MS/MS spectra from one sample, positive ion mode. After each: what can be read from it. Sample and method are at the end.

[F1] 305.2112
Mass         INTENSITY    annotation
81.070       1183         C6H9+
93.070       1229         C7H9+
95.086       2854         C7H11+
107.086      3403         C8H11+ (loss of C11H18O3)
111.081      1109         C7H11O+ (loss of C12H18O2)
121.101      1378         C9H13+ (loss of C10H16O3)
125.096      6616         C8H13O+ (loss of C11H16O2)
135.117      5068         C10H15+ (loss of C9H14O3)
147.117      6445         C11H15+ (loss of C8H14O3)
149.133      4053         C11H17+ (loss of C8H12O3)
153.091      2817         C9H13O2+ (loss of C10H16O)
159.117      5498         C12H15+ (loss of C7H14O3)
161.133      1193         C12H17+ (loss of C7H12O3)
173.133      1271         C13H17+ (loss of C6H12O3)
180.102      1071
205.123      2742         C13H17O2+ (loss of C6H12O)
214.112      1070
217.122      1453         C14H17O2+ (loss of C5H12O)
223.117      1344
223.136      10000
224.143      1416
229.195      2507         C17H25+ (loss of C2H4O3)
232.122      2045
233.130      1349
235.133      6411         C14H19O3+ (loss of C5H10)
236.136      1187
241.127      1510
305.210      4399         C19H29O3+ precursor
Assignment: Composition C19H29O3+; not identified further. Retention 4.4 min.

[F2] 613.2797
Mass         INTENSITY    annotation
81.070       757          C6H9+
107.086      930          C8H11+
126.022      4473         C2H8NO3S+
145.102      977          C11H13+
147.117      1153         C11H15+
159.117      1533         C12H15+
161.132      967          C12H17+
199.149      1328         C15H19+
208.064      1484         C7H14NO4S+
209.133      2001
211.148      833          C16H19+
213.164      1372         C16H21+
227.143      2052         C16H19O+
227.183      813          C14H27S+
319.242      2629
320.245      815
337.252      5376
338.255      1428
355.263      5239         C24H35O2+
356.267      1362
373.274      7202         C24H37O3+
374.277      2009
462.267      10000        C22H40NO9+ (loss of C4H9NOS2)
463.271      3147
464.271      850
480.278      3376
481.282      1189
498.290      1798         C23H48NO6S2+ (loss of C3HNO4)
Assignment: Ion C26H49N2O10S2+, likely [M+NH4]+ of C26H45NO10S2; structure open. Retention 4.4 min.

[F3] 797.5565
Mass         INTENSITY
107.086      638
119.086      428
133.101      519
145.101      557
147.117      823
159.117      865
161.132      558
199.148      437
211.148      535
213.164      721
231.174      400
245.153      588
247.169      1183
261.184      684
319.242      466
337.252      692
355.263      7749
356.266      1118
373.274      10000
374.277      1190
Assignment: Small ions: 161.132 C12H17+, 159.117 C12H15+, 147.117 C11H15+, 145.101 C11H13+, 133.101 C10H13+, 107.086 C8H11+. Formula: undetermined. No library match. Retention 4.3 min.

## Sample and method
Sample origin: Mus musculus
Mass spectrometer: Q-Exactive
Preparation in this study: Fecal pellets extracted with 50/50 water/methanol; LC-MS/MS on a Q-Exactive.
Sample: setting: On counter; latitude and longitude as deposited: 32.84 N, 117.26 W; dose: 8 weeks; extract: 50/50 water/methanol; genotype: LDLR knockout; treatment: room air control; cage: 3; material: feces; time: collection 4; medium: high-fat diet
Project: Mouse Fecal Metabolites
Tags: Mouse, Fecal, Feces
